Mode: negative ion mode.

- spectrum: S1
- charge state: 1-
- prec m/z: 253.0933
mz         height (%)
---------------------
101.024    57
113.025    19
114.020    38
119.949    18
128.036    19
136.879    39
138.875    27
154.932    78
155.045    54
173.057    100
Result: Tentative composition C9H17O8-. Much of the strong signal is not assigned to this ion. It comes off at 0.4 min.

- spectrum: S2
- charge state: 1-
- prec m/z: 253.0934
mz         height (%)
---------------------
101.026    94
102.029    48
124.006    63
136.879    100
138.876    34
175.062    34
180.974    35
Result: Likely formula C9H18O8 ([M-H]-, ion C9H17O8-). Much of the strong signal is not assigned to this ion. It comes off at 0.5 min.

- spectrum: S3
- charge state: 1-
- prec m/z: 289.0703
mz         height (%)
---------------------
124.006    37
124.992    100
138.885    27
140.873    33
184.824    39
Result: Tentative composition C9H18ClO8-. Another ion of the same compound would help confirm this. Much of the strong signal is not assigned to this ion. It comes off at 0.5 min.

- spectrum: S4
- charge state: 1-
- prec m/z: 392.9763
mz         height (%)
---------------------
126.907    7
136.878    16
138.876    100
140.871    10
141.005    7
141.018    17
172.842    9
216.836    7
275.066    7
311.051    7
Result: Reads as inorganic or metal-containing ion. Estimated probability 0.80. It comes off at 0.5 min.

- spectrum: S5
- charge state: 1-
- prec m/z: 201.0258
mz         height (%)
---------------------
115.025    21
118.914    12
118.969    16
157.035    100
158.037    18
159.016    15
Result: Tentative composition C5H5N4O5-. A better scan would help confirm this. It comes off at 0.6 min.

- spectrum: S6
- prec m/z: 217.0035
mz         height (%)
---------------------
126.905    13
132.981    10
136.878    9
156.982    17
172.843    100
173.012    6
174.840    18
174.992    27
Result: Reads as inorganic or metal-containing ion. Estimated probability 0.80. It comes off at 0.6 min.

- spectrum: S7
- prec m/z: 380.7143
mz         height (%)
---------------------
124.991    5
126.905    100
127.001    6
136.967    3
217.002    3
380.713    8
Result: Reads as inorganic or metal-containing ion. A better scan would help confirm this. Estimated probability 0.78. It comes off at 0.6 min.

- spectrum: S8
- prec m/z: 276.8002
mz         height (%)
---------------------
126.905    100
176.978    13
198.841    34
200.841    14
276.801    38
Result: Reads as inorganic or metal-containing ion. A better scan would help confirm this. Estimated probability 0.78. It comes off at 0.6 min.

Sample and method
Organism or sample type: Asparagopsis taxiformis
MS platform: Bruker timsTOF
Extract: crude extract
Sampling year: 2023
Material: gametophyte thalli
Time: Winter
Sample: chromatography: Reversed phase; Phenomenex Kinetex C18 (50 x 2.1mm,1.7um); site: Bat galim
Study: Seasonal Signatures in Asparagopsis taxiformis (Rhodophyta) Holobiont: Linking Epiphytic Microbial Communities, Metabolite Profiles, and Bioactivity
